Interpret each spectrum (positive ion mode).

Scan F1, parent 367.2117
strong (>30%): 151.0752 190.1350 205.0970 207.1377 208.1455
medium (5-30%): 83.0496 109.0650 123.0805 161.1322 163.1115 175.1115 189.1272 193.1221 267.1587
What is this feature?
Likely formula C20H30O6 ([M+H]+, ion C20H31O6+). Confidence 0.86. Retention 5.6 min.
Annotated peaks: 83.0496 C5H7O+; 109.0650 C7H9O+; 151.0752 C9H11O2+; 161.1322 C12H17+; 163.1115 C11H15O+; 175.1115 C12H15O+; 189.1272 C13H17O+; 190.1350 C13H18O+•; 193.1221 C12H17O2+; 207.1377 C13H19O2+; 208.1455 C13H20O2+•; 267.1587 C15H23O4+

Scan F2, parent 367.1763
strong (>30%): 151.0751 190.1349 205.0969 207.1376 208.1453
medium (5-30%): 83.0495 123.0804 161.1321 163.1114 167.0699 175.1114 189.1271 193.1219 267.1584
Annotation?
Formula candidates: C20H23N4O3+, score 0.62. If right, neutral C20H22N4O3, [M+H]+. If C20H23N4O3+: peaks explained: 208.1453 C11H18N3O+, 207.1376 C13H19O2+, 205.0969 C11H13N2O2+, 193.1219 C12H17O2+, 189.1271 C13H17O+, 175.1114 C12H15O+, 167.0699 C9H11O3+, 163.1114 C11H15O+, 161.1321 C12H17+, 151.0751 C9H11O2+, 83.0495 C5H7O+. Retention 5.6 min.

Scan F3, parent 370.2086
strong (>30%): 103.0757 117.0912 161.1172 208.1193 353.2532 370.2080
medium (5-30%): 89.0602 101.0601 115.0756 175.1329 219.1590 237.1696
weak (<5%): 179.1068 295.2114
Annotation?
Low-mass fragments fit 161.1172 C8H17O3+, 117.0912 C6H13O2+, 115.0756 C6H11O2+, 103.0757 C5H11O2+, 101.0601 C5H9O2+. Retention 5.6 min.

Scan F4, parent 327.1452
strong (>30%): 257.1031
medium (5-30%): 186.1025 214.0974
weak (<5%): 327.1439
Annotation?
Best ion formula, uncertain: C17H19N4O3+. Confidence 0.66. Retention 5.7 min.
Annotated peaks: 186.1025 C11H12N3+; 214.0974 C12H12N3O+; 257.1031 C13H13N4O2+ loss of C4H6O; 327.1439 precursor

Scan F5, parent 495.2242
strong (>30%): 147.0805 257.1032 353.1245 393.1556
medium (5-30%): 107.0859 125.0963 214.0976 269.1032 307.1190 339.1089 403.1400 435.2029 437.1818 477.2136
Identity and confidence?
Likely formula C26H30N4O6 ([M+H]+, ion C26H31N4O6+). Confidence 0.85. Retention 5.7 min.
Annotated peaks: 107.0859 C8H11+; 125.0963 C8H13O+; 147.0805 C10H11O+; 214.0976 C12H12N3O+; 257.1032 C13H13N4O2+; 269.1032 C14H13N4O2+; 307.1190 C17H15N4O2+; 339.1089 C17H15N4O4+; 353.1245 C18H17N4O4+; 393.1556 C21H21N4O4+; 435.2029 C24H27N4O4+ loss of C2H4O2; 437.1818 C23H25N4O5+ loss of C3H6O; 477.2136 C26H29N4O5+ loss of H2O

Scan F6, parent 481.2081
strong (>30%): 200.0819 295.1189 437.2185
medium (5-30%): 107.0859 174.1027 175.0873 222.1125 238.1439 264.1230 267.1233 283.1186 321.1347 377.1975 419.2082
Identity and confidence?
Mass differences fit CO2 to 437.2185. Low-mass fragments fit 174.1027 C10H12N3+, 107.0859 C8H11+. Formula candidates: C25H29N4O6+, score 0.25. Retention 5.8 min.

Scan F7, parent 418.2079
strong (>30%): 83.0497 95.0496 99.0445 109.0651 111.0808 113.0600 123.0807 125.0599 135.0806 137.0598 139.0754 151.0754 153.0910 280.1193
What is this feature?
Likely formula C19H28O9 ([M+NH4]+, ion C19H32NO9+). Confidence 0.82. Retention 5.8 min.
Annotated peaks: 83.0497 C5H7O+; 95.0496 C6H7O+; 99.0445 C5H7O2+; 109.0651 C7H9O+; 111.0808 C7H11O+; 113.0600 C6H9O2+; 125.0599 C7H9O2+; 137.0598 C8H9O2+; 139.0754 C8H11O2+; 151.0754 C9H11O2+; 153.0910 C9H13O2+

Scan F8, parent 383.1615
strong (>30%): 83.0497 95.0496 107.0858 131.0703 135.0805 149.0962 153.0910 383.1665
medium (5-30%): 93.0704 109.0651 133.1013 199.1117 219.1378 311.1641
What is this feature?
Low-mass fragments fit 153.0910 C9H13O2+, 131.0703 C6H11O3+, 109.0651 C7H9O+, 107.0858 C8H11+, 95.0496 C6H7O+. Retention 5.8 min.

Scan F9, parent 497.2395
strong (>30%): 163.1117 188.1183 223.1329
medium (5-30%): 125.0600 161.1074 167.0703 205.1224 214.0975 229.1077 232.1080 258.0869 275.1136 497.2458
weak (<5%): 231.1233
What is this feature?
Best ion formula, uncertain: C26H33N4O6+. Confidence 0.51. Retention 5.8 min.
Annotated peaks: 125.0600 C7H9O2+; 161.1074 C10H13N2+; 163.1117 C11H15O+; 167.0703 C9H11O3+; 188.1183 C11H14N3+; 205.1224 C13H17O2+; 214.0975 C12H12N3O+; 223.1329 C13H19O3+; 232.1080 C12H14N3O2+; 258.0869 C13H12N3O3+; 275.1136 C13H15N4O3+

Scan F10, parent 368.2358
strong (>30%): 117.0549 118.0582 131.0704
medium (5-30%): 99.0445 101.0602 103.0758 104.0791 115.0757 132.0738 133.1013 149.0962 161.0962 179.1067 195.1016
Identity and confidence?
Best ion formula, uncertain: C17H35O8+. What was isolated is the M+1 isotope of that ion. Confidence 0.68. Retention 5.8 min.

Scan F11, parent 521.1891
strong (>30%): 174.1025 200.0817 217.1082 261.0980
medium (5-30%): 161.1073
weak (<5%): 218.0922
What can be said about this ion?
Low-mass fragments fit 174.1025 C10H12N3+, 161.1073 C10H13N2+. Retention 5.8 min.

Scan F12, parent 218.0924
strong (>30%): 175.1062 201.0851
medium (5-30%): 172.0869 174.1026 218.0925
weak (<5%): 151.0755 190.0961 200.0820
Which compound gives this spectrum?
Mass differences fit CO2 to 174.1026, CH2O2 to 172.0869. Low-mass fragments fit 174.1026 C10H12N3+, 172.0869 C10H10N3+. Retention 5.8 min.

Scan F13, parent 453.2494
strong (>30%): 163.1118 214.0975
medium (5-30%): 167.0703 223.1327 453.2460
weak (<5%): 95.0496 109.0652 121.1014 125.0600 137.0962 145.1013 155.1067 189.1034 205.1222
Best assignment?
Best ion formula, uncertain: C25H33N4O4+. Confidence 0.69. Retention 5.8 min.
Annotated peaks: 95.0496 C6H7O+; 125.0600 C7H9O2+; 163.1118 C11H15O+; 167.0703 C9H11O3+; 214.0975 C12H12N3O+; 223.1327 C13H19O3+; 453.2460 precursor

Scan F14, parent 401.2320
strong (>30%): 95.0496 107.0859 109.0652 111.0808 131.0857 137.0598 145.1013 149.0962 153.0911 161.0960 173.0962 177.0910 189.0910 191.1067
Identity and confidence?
Likely formula C24H32O5 ([M+H]+, ion C24H33O5+). Confidence 0.87. Retention 5.8 min.
Annotated peaks: 95.0496 C6H7O+; 107.0859 C8H11+; 109.0652 C7H9O+; 111.0808 C7H11O+; 131.0857 C10H11+; 137.0598 C8H9O2+; 153.0911 C9H13O2+; 161.0960 C11H13O+; 173.0962 C12H13O+; 177.0910 C11H13O2+; 189.0910 C12H13O2+; 191.1067 C12H15O2+

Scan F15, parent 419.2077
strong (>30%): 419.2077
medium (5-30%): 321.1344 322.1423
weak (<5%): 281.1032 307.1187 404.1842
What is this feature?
Best ion formula, uncertain: C24H27N4O3+. Confidence 0.69. Retention 5.9 min.
Annotated peaks: 281.1032 C15H13N4O2+; 307.1187 C17H15N4O2+; 321.1344 C18H17N4O2+ loss of C6H10O; 322.1423 C18H18N4O2+•; 419.2077 precursor

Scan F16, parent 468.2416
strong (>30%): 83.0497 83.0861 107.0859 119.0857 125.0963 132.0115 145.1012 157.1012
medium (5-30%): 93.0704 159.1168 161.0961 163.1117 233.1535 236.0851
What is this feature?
Best ion formula, uncertain: C24H38NO6S+. Confidence 0.78. Retention 5.9 min.
Annotated peaks: 83.0497 C5H7O+; 83.0861 C6H11+; 93.0704 C7H9+; 107.0859 C8H11+; 119.0857 C9H11+; 125.0963 C8H13O+; 132.0115 C4H6NO2S+; 157.1012 C12H13+; 159.1168 C12H15+; 161.0961 C11H13O+; 163.1117 C11H15O+; 233.1535 C15H21O2+

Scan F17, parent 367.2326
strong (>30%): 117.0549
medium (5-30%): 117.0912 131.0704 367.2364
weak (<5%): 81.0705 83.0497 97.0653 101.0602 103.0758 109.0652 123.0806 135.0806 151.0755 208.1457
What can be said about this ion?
Likely formula C17H34O8 ([M+H]+, ion C17H35O8+). Confidence 0.89. Retention 5.9 min.
Annotated peaks: 83.0497 C5H7O+; 103.0758 C5H11O2+; 109.0652 C7H9O+; 117.0549 C5H9O3+; 117.0912 C6H13O2+; 131.0704 C6H11O3+; 367.2364 precursor

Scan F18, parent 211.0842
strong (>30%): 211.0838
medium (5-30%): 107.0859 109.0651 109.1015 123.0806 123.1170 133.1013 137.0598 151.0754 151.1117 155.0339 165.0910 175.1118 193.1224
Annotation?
Low-mass fragments fit 165.0910 C10H13O2+, 155.0339 C7H7O4+, 151.0754 C9H11O2+, 137.0598 C8H9O2+, 109.0651 C7H9O+, 107.0859 C8H11+. Retention 5.9 min.

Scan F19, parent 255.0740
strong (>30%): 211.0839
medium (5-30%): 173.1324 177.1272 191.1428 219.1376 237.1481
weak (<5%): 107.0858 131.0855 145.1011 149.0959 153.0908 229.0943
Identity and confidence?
Likely formula C12H12N2O3 ([M+Na]+, ion C12H12N2NaO3+). This ion alone may not settle the call. Confidence 0.82. Retention 5.9 min.
Annotated peaks: 211.0839 C11H12N2NaO+ loss of CO2

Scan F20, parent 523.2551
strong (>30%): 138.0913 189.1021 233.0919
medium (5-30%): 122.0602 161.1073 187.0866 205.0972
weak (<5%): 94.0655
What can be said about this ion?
Low-mass fragments fit 161.1073 C10H13N2+, 138.0913 C8H12NO+, 122.0602 C7H8NO+. Formula candidates: C28H35N4O6+, score 0.37. Retention 5.9 min.

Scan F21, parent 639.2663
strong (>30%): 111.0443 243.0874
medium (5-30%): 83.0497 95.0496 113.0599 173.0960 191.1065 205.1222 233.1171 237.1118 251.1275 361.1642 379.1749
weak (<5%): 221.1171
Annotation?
Low-mass fragments fit 113.0599 C6H9O2+, 111.0443 C6H7O2+, 95.0496 C6H7O+. Retention 6.0 min.

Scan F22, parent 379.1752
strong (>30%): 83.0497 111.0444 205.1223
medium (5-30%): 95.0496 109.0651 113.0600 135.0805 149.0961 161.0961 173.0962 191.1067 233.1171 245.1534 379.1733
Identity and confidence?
Likely formula C20H26O7 ([M+H]+, ion C20H27O7+). Confidence 0.85. Retention 6.0 min.
Annotated peaks: 83.0497 C5H7O+; 95.0496 C6H7O+; 109.0651 C7H9O+; 111.0444 C6H7O2+; 113.0600 C6H9O2+; 161.0961 C11H13O+; 173.0962 C12H13O+; 191.1067 C12H15O2+; 205.1223 C13H17O2+; 233.1171 C14H17O3+; 245.1534 C16H21O2+; 379.1733 precursor

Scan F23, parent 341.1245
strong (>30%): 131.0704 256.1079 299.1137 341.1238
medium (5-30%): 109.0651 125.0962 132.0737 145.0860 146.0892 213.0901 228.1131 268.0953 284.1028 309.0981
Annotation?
Likely formula C17H16N4O4 ([M+H]+, ion C17H17N4O4+). Confidence 0.82. Retention 6.0 min.
Annotated peaks: 109.0651 C7H9O+; 131.0704 C6H11O3+; 228.1131 C13H14N3O+; 256.1079 C14H14N3O2+ loss of C3H3NO2; 284.1028 C15H14N3O3+ loss of C2H3NO; 299.1137 C15H15N4O3+ loss of C2H2O; 309.0981 C16H13N4O3+ loss of CH4O; 341.1238 precursor

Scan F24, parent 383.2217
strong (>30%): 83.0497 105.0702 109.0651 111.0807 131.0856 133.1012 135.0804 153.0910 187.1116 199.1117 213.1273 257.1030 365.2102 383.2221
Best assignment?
The ion is C24H31O4+. Confidence 1.00. Retention 6.0 min.
Annotated peaks: 83.0497 C5H7O+; 105.0702 C8H9+; 109.0651 C7H9O+; 111.0807 C7H11O+; 131.0856 C10H11+; 153.0910 C9H13O2+; 187.1116 C13H15O+; 199.1117 C14H15O+; 213.1273 C15H17O+; 365.2102 C24H29O3+ loss of H2O; 383.2221 precursor

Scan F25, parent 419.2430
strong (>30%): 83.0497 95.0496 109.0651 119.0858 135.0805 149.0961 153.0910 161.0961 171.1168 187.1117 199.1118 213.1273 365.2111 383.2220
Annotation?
Likely formula C24H34O6 ([M+H]+, ion C24H35O6+). Confidence 0.86. Retention 6.0 min.
Annotated peaks: 83.0497 C5H7O+; 95.0496 C6H7O+; 109.0651 C7H9O+; 119.0858 C9H11+; 153.0910 C9H13O2+; 161.0961 C11H13O+; 171.1168 C13H15+; 187.1117 C13H15O+; 199.1118 C14H15O+; 213.1273 C15H17O+; 365.2111 C24H29O3+ loss of 3 H2O; 383.2220 C24H31O4+ loss of 2 H2O

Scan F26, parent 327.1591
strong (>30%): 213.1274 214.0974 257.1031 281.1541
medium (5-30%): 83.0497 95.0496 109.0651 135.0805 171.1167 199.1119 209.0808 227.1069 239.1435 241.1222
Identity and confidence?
The ion is C20H23O4+. Confidence 1.00. Retention 6.1 min.
Annotated peaks: 83.0497 C5H7O+; 95.0496 C6H7O+; 109.0651 C7H9O+; 171.1167 C13H15+; 199.1119 C14H15O+; 209.0808 C11H13O4+; 213.1274 C15H17O+; 227.1069 C15H15O2+; 239.1435 C17H19O+ loss of C3H4O3; 241.1222 C16H17O2+ loss of C4H6O2; 281.1541 C19H21O2+ loss of CH2O2

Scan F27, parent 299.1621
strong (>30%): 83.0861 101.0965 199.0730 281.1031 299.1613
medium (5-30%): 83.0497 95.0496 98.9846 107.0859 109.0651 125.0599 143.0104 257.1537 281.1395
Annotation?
[M+H]+ of C12H27O6P; best candidate, uncertain: Bis(2-butoxyethyl) hydrogen phosphate, CCCCOCCOP(=O)(O)OCCOCCCC. Likely class: Organic phosphoric acids and derivatives. Confidence 0.57. Retention 6.1 min.
Annotated peaks: 83.0497 C5H7O+; 83.0861 C6H11+; 95.0496 C6H7O+; 98.9846 H4O4P+; 101.0965 C6H13O+; 107.0859 C8H11+; 109.0651 C7H9O+; 125.0599 C7H9O2+; 143.0104 C2H8O5P+; 199.0730 C6H16O5P+; 299.1613 precursor
Structure candidates for C12H27O6P [M+H]+, most likely first: Bis(2-butoxyethyl) hydrogen phosphate, CCCCOCCOP(=O)(O)OCCOCCCC: 0.57; something else: 0.43

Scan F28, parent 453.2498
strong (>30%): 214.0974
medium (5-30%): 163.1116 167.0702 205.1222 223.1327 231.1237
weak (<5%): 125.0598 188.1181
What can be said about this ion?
Best ion formula, uncertain: C25H33N4O4+. Confidence 0.69. Retention 6.2 min.
Annotated peaks: 163.1116 C11H15O+; 167.0702 C9H11O3+; 188.1181 C11H14N3+; 205.1222 C13H17O2+; 214.0974 C12H12N3O+; 223.1327 C13H19O3+; 231.1237 C12H15N4O+

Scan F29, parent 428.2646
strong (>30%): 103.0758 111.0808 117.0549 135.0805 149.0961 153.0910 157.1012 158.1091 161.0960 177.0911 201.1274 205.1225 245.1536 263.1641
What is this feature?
Likely formula C22H34O7 ([M+NH4]+, ion C22H38NO7+). Confidence 0.76. Retention 6.2 min.
Annotated peaks: 103.0758 C5H11O2+; 111.0808 C7H11O+; 117.0549 C5H9O3+; 153.0910 C9H13O2+; 157.1012 C12H13+; 158.1091 C12H14+•; 161.0960 C11H13O+; 177.0911 C11H13O2+; 201.1274 C14H17O+; 205.1225 C13H17O2+; 263.1641 C16H23O3+

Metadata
Species named by the depositors: Bacillariophyta
Acquired on: Q Exactive
Preparation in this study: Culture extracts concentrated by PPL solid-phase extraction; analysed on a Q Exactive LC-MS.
Extract: PPL solid-phase extraction
Study: Non-targeted metabolomics of diatom culture extracts
Accession: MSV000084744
